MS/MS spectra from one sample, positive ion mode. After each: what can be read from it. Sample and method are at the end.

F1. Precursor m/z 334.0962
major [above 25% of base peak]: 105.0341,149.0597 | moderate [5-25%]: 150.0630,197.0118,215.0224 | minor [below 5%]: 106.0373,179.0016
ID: Ranked ion formulas (unconfirmed): C15H17N3O4P+ (score 0.10, explains 100%). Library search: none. Retention time: 6.0 min.

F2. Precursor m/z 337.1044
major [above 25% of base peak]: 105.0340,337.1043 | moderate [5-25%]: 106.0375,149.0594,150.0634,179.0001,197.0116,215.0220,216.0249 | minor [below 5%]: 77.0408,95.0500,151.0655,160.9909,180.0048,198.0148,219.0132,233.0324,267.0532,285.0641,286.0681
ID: Likely Diethylene glycol dibenzoate, O=C(OCCOCCOC(=O)c1ccccc1)c1ccccc1 (C18H18O5, [M+Na]+). Retention time: 6.0 min.

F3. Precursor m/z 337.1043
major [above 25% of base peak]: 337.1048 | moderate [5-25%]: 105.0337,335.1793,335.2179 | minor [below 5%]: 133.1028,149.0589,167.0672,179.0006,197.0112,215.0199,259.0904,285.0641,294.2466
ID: Tentative composition C18H18NaO5+. This scan alone may not settle the call. Retention time: 5.9 min.

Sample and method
Organism: Homo sapiens
MS platform: maXis
Preparation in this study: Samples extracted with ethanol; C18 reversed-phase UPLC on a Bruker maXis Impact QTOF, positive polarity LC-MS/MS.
Material: oral cavity swab
Clinical group: healthy late preterm infant
Method: C18 RP-UPLC maXis Impact positive mode
